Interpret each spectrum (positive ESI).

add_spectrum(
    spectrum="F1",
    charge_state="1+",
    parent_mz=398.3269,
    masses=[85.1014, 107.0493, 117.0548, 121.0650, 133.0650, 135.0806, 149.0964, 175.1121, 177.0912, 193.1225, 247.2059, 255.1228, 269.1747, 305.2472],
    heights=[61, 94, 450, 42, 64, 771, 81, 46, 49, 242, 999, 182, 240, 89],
    label=["C6H13+", "C7H7O+", "C5H9O3+", "C8H9O+", "C9H9O+", "C9H11O+", "C10H13O+", "C12H15O+", "C11H13O2+", "C12H17O2+", "", "", "C15H25O4+ loss of C8H19N", "C20H33O2+ loss of C3H11NO2"]
)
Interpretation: C23H44NO4+; most likely C23H40O4 as [M+NH4]+. No structure assigned. RT = 660 s

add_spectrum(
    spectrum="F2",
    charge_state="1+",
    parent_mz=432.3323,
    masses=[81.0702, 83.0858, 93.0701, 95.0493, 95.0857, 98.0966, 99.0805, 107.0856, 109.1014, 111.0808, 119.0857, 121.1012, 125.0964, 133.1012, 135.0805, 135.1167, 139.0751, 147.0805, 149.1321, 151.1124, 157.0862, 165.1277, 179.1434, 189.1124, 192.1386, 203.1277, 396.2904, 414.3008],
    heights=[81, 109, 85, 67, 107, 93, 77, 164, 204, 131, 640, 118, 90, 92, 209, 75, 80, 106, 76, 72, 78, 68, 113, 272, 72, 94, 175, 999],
    label=["C6H9+", "C6H11+", "C7H9+", "C6H7O+", "C7H11+", "C6H12N+", "C6H11O+", "C8H11+", "C8H13+", "C7H11O+", "C9H11+", "C9H13+", "C8H13O+", "C10H13+", "C9H11O+", "C10H15+", "C8H11O2+", "C10H11O+", "C11H17+", "C10H15O+", "C8H13O3+", "C11H17O+", "C12H19O+", "C9H17O4+", "C12H18NO+", "C10H19O4+", "", ""]
)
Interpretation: Tentative composition C23H46NO6+. This scan alone may not settle the call. RT = 670 s

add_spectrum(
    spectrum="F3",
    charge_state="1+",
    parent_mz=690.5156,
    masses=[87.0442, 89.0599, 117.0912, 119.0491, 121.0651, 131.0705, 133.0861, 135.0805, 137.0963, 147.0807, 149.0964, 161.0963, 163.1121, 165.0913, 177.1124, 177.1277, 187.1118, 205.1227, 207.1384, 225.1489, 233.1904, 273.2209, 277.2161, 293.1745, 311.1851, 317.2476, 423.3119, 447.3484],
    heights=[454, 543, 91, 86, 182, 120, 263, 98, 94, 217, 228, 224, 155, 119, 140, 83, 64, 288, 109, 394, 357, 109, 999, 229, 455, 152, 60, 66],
    label=["C4H7O2+", "", "C6H13O2+", "C8H7O+", "C8H9O+", "C6H11O3+", "", "C9H11O+", "C9H13O+", "C10H11O+", "C10H13O+", "C11H13O+", "C11H15O+", "C10H13O2+", "", "C12H17O+", "C13H15O+", "C13H17O2+", "C13H19O2+", "C13H21O3+", "C16H25O+", "C19H29O+", "C18H29O2+", "C17H25O4+", "C17H27O5+", "C21H33O2+", "", ""]
)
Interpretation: C37H72NO10+; most likely C37H68O10 as [M+NH4]+. No structure assigned. RT = 665 s

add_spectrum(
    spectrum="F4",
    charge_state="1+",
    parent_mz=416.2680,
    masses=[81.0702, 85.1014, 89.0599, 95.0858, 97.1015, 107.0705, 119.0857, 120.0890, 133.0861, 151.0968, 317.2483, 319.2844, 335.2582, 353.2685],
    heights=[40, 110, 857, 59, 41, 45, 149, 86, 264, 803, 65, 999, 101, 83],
    label=["C6H9+", "C6H13+", "C4H9O2+", "C7H11+", "C7H13+", "C4H11O3+", "C9H11+", "", "C6H13O3+", "C6H15O4+", "", "C18H39O4+ loss of H3NO3S", "", ""]
)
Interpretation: [M+NH4]+ of C18H38O7S; a weak lead is 2-[2-(2-dodecoxyethoxy)ethoxy]ethyl hydrogen sulfate, CCCCCCCCCCCCOCCOCCOCCOS(=O)(=O)O or something close to it. RT = 675 s.
Chance of each structure for C18H38O7S [M+NH4]+: 2-[2-(2-dodecoxyethoxy)ethoxy]ethyl hydrogen sulfate, CCCCCCCCCCCCOCCOCCOCCOS(=O)(=O)O 0.68; something else 0.32

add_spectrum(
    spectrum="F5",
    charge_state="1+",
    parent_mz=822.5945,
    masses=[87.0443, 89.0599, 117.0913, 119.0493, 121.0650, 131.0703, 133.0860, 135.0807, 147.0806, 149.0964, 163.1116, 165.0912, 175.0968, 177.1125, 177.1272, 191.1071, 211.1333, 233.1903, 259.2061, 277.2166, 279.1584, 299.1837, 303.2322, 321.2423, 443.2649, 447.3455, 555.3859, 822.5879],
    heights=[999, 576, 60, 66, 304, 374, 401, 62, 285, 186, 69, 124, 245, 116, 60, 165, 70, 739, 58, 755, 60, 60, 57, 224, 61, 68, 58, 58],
    label=["C4H7O2+", "C4H9O2+", "C6H13O2+", "C8H7O+", "C8H9O+", "C6H11O3+", "C6H13O3+", "C9H11O+", "C10H11O+", "C10H13O+", "C11H15O+", "C10H13O2+", "C8H15O4+", "C8H17O4+", "C12H17O+", "C12H15O2+", "C12H19O3+", "C16H25O+", "C18H27O+", "C18H29O2+", "", "", "C20H31O2+", "C20H33O3+", "C23H39O8+", "", "", "C43H84NO13+ (precursor)"]
)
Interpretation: C43H84NO13+; most likely C43H80O13 as [M+NH4]+. No structure assigned. RT = 661 s

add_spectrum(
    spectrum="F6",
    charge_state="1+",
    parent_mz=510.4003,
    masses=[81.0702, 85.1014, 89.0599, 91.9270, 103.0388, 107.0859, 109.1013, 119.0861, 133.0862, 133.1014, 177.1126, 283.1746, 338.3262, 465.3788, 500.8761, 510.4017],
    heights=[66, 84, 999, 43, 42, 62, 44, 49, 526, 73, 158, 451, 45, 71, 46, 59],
    label=["C6H9+", "C6H13+", "C4H9O2+", "", "C4H7O3+", "C8H11+", "C8H13+", "C9H11+", "C6H13O3+", "C10H13+", "C8H17O4+", "C12H27O7+", "", "C25H53O7+ loss of CH3NO", "", "C26H56NO8+ (precursor)"]
)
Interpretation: C26H56NO8+; most likely C26H52O8 as [M+NH4]+. No structure assigned. RT = 673 s

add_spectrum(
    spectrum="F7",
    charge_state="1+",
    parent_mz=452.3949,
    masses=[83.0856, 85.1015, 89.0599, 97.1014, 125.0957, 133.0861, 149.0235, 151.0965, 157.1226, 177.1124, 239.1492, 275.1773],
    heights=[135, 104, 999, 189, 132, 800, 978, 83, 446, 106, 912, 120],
    label=["C6H11+", "C6H13+", "", "C7H13+", "C8H13O+", "", "", "C6H15O4+", "C9H17O2+", "", "C10H23O6+", ""]
)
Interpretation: [M+NH4]+ of C24H50O6; a weak lead is CCCCCCCCCCCCCCOCCOCCOCCOCCOCCO or something close to it. RT = 675 s.
Chance of each structure for C24H50O6 [M+NH4]+: CCCCCCCCCCCCCCOCCOCCOCCOCCOCCO 0.32; something else 0.68

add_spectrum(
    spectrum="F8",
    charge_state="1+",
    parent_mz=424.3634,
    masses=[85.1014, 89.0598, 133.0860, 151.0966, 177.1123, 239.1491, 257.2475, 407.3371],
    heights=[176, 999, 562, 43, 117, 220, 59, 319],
    label=["C6H13+", "", "", "C6H15O4+", "", "C10H23O6+ loss of C12H27N", "", "C22H47O6+ loss of NH3"]
)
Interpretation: [M+NH4]+ of C22H46O6; probably Laureth-5, CCCCCCCCCCCCOCCOCCOCCOCCOCCO or a near isomer. Class: Organooxygen compounds. RT = 653 s.
Chance of each structure for C22H46O6 [M+NH4]+: Laureth-5, CCCCCCCCCCCCOCCOCCOCCOCCOCCO 0.82; something else 0.18

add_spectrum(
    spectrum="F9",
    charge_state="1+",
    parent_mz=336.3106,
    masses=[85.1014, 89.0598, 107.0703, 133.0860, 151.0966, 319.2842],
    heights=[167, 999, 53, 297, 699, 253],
    label=["C6H13+", "", "C4H11O3+", "", "C6H15O4+ loss of C12H27N", "C18H39O4+ loss of NH3"]
)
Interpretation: [M+NH4]+ of C18H38O4; probably Triethylene Glycol Monododecyl Ether, CCCCCCCCCCCCOCCOCCOCCO or a near isomer. Class: Organooxygen compounds. RT = 654 s.
Chance of each structure for C18H38O4 [M+NH4]+: Triethylene Glycol Monododecyl Ether, CCCCCCCCCCCCOCCOCCOCCO 0.72; 2-[2-[2-(10-methylundecoxy)ethoxy]ethoxy]ethanol, CC(C)CCCCCCCCCOCCOCCOCCO 0.06; 2-[2-[2-(3-methylundecoxy)ethoxy]ethoxy]ethanol, CCCCCCCCC(C)CCOCCOCCOCCO 0.05; 2-[2-[2-(9-methylundecoxy)ethoxy]ethoxy]ethanol, CCC(C)CCCCCCCCOCCOCCOCCO 0.04; 2-[2-[2-(5-methylundecoxy)ethoxy]ethoxy]ethanol, CCCCCCC(C)CCCCOCCOCCOCCO 0.03; something else 0.10

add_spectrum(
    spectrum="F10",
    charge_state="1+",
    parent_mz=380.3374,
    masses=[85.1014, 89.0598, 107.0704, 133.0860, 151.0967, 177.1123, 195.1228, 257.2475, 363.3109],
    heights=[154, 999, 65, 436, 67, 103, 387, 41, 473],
    label=["C6H13+", "", "C4H11O3+", "", "C6H15O4+", "", "C8H19O5+ loss of C12H27N", "", "C20H43O5+ loss of NH3"]
)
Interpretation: [M+NH4]+ of C20H42O5; probably 3,6,9,12-Tetraoxatetracosan-1-ol, CCCCCCCCCCCCOCCOCCOCCOCCO or a near isomer. Class: Organooxygen compounds. RT = 654 s.
Chance of each structure for C20H42O5 [M+NH4]+: 3,6,9,12-Tetraoxatetracosan-1-ol, CCCCCCCCCCCCOCCOCCOCCOCCO 0.83; 2-[2-[2-[2-(3-methylundecoxy)ethoxy]ethoxy]ethoxy]ethanol, CCCCCCCCC(C)CCOCCOCCOCCOCCO 0.06; something else 0.11

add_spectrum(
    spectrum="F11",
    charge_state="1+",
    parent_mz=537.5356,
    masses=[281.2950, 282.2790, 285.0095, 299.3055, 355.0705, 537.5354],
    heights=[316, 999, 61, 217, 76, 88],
    label=["C18H37N2+", "C18H36NO+", "", "C18H39N2O+", "", "C34H69N2O2+ (precursor)"]
)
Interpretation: [M+H]+ of C34H68N2O2; a weak lead is N-[2-(hexadecanoylamino)ethyl]hexadecanamide, CCCCCCCCCCCCCCCC(=O)NCCNC(=O)CCCCCCCCCCCCCCC or something close to it. Class: Fatty Acyls. RT = 671 s.
Chance of each structure for C34H68N2O2 [M+H]+: N-[2-(hexadecanoylamino)ethyl]hexadecanamide, CCCCCCCCCCCCCCCC(=O)NCCNC(=O)CCCCCCCCCCCCCCC 0.57; something else 0.43

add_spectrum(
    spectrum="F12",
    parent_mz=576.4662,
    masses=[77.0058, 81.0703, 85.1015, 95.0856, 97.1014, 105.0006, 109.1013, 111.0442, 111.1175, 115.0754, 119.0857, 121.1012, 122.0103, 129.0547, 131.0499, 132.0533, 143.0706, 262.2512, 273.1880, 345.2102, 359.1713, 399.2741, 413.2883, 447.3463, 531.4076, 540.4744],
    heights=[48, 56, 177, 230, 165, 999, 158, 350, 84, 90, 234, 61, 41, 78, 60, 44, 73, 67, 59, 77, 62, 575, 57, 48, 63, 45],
    label=["C2H5OS+", "C6H9+", "C6H13+", "C7H11+", "C7H13+", "C3H5O2S+", "C8H13+", "C6H7O2+", "C8H15+", "C6H11O2+", "C9H11+", "C9H13+", "", "C6H9O3+", "C9H7O+", "", "C7H11O3+", "", "C15H29O2S+", "", "", "", "", "", "C30H59O5S+ loss of C2H7N", ""]
)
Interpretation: Tentative composition C32H66NO5S+. RT = 670 s

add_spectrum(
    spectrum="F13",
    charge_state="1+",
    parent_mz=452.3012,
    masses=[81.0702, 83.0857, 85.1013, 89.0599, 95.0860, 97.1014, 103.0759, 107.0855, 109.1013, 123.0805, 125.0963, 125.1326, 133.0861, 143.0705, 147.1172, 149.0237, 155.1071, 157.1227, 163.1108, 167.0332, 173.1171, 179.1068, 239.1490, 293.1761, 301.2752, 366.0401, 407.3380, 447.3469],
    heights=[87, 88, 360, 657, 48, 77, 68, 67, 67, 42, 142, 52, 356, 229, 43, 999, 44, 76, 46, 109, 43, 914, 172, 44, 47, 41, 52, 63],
    label=["C6H9+", "C6H11+", "C6H13+", "", "C7H11+", "C7H13+", "C5H11O2+", "C8H11+", "C8H13+", "C8H11O+", "C8H13O+", "C9H17+", "", "C7H11O3+", "C11H15+", "C8H5O3+", "C9H15O2+", "C9H17O2+", "", "C8H7O4+", "C9H17O3+", "C11H15O2+", "C10H23O6+", "C17H25O4+ loss of C8H17NO2", "C18H37O3+ loss of C7H5NO3", "", "", ""]
)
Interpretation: Tentative composition C25H42NO6+. RT = 672 s

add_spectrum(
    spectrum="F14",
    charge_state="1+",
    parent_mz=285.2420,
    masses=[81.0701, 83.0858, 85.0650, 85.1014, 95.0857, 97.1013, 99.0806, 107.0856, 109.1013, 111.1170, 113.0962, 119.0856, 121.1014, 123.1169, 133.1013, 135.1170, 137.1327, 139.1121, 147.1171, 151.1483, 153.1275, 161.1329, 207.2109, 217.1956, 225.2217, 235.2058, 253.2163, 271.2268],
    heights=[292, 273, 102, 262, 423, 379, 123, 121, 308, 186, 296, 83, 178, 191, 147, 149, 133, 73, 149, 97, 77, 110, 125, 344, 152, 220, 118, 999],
    label=["C6H9+", "C6H11+", "C5H9O+", "C6H13+", "C7H11+ loss of C10H22O3", "C7H13+ loss of C10H20O3", "C6H11O+ loss of C11H22O2", "C8H11+ loss of C9H22O3", "C8H13+ loss of C9H20O3", "C8H15+ loss of C9H18O3", "C7H13O+ loss of C10H20O2", "C9H11+ loss of C8H22O3", "C9H13+ loss of C8H20O3", "C9H15+ loss of C8H18O3", "C10H13+ loss of C7H20O3", "C10H15+ loss of C7H18O3", "C10H17+ loss of C7H16O3", "C9H15O+ loss of C8H18O2", "C11H15+ loss of C6H18O3", "C11H19+ loss of C6H14O3", "C10H17O+ loss of C7H16O2", "", "C15H27+ loss of C2H6O3", "C16H25+ loss of CH8O3", "C15H29O+ loss of C2H4O2", "C16H27O+ loss of CH6O2", "C16H29O2+ loss of CH4O", "C16H31O3+ loss of CH2"]
)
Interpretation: C17H33O3+; most likely C17H32O3 as [M+H]+. No structure assigned. RT = 656 s.
Chance of each structure for C17H32O3 [M+H]+: methyl 12-oxohexadecanoate, CCCCC(=O)CCCCCCCCCCC(=O)OC 0.10; methyl 11-oxohexadecanoate, CCCCCC(=O)CCCCCCCCCC(=O)OC 0.03; something else 0.87

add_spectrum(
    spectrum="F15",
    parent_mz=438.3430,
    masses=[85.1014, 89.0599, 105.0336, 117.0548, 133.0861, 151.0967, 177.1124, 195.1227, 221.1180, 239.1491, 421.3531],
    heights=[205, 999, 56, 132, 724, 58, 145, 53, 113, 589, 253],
    label=["C6H13+", "C4H9O2+", "C7H5O+", "C5H9O3+", "C6H13O3+", "C6H15O4+", "C8H17O4+", "C8H19O5+", "C13H17O3+", "C10H23O6+ loss of C12H25NO", ""]
)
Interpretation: Tentative composition C22H48NO7+. RT = 658 s

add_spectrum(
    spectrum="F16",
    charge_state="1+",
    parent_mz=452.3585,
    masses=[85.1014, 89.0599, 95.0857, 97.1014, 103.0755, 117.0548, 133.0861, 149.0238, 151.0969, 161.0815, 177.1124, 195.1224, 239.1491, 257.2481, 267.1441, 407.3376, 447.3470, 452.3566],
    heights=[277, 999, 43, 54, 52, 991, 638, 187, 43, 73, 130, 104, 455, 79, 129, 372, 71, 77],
    label=["C6H13+", "C4H9O2+", "C7H11+", "C7H13+", "C5H11O2+", "C5H9O3+", "C6H13O3+", "", "C6H15O4+", "C7H13O4+", "C8H17O4+", "C8H19O5+", "C10H23O6+", "C16H33O2+ loss of C7H17NO5", "C11H23O7+ loss of C12H27N", "C22H47O6+ loss of CH3NO", "", "C23H50NO7+ (precursor)"]
)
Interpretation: [M+NH4]+ of C23H46O7; a weak lead is CCCCCCCCCCCCOCCOCCOCCOCCOCC(=O)OC or something close to it. Class: Carboxylic acids and derivatives. RT = 667 s.
Chance of each structure for C23H46O7 [M+NH4]+: CCCCCCCCCCCCOCCOCCOCCOCCOCC(=O)OC 0.57; something else 0.43

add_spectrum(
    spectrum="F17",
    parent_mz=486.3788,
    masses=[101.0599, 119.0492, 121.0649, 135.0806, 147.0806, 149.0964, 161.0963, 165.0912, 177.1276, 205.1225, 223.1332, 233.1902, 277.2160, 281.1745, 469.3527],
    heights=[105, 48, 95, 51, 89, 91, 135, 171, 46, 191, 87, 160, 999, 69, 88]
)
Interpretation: Small ions: 149.0964 C10H13O+, 135.0806 C9H11O+, 121.0649 C8H9O+, 101.0599 C5H9O2+. No formula scored well. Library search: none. RT = 655 s

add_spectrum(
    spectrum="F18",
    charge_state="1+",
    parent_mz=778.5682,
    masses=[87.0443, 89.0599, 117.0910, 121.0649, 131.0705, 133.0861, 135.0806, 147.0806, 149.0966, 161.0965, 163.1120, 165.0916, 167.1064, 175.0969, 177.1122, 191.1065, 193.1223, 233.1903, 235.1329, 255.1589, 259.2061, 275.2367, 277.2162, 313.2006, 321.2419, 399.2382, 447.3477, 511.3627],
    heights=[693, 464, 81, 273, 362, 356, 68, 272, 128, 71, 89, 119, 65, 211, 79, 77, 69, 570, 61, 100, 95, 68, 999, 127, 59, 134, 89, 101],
    label=["C4H7O2+", "", "C6H13O2+", "C8H9O+", "C6H11O3+", "", "C9H11O+", "C10H11O+", "C10H13O+", "C11H13O+", "C11H15O+", "C10H13O2+", "C10H15O2+", "C8H15O4+", "", "C12H15O2+", "C12H17O2+", "C16H25O+", "C14H19O3+", "C14H23O4+", "C18H27O+", "C19H31O+", "C18H29O2+", "C17H29O5+", "C20H33O3+", "C21H35O7+", "", ""]
)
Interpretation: Tentative composition C41H80NO12+. RT = 662 s

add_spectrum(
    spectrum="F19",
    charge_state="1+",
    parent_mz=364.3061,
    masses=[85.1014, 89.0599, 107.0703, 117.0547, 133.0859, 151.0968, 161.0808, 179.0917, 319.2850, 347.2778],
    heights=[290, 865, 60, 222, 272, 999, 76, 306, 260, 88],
    label=["C6H13+", "", "C4H11O3+", "C5H9O3+", "", "C6H15O4+", "C7H13O4+", "C7H15O5+ loss of C12H27N", "C18H39O4+ loss of CH3NO", ""]
)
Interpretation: [M+NH4]+ of C19H38O5; a weak lead is 2-[2-(2-dodecoxyethoxy)ethoxy]ethyl formate, CCCCCCCCCCCCOCCOCCOCCOC=O or something close to it. RT = 669 s.
Chance of each structure for C19H38O5 [M+NH4]+: 2-[2-(2-dodecoxyethoxy)ethoxy]ethyl formate, CCCCCCCCCCCCOCCOCCOCCOC=O 0.60; something else 0.40

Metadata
Source given for the study: environmental samples
Acquired on: Q-Exactive
Preparation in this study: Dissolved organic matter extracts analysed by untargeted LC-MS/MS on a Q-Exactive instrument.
Run details: method: Q-Exactive LC-MS/MS; material: seawater dissolved organic matter extract
Study: DOM Scripps Pier - 02162016
Keywords: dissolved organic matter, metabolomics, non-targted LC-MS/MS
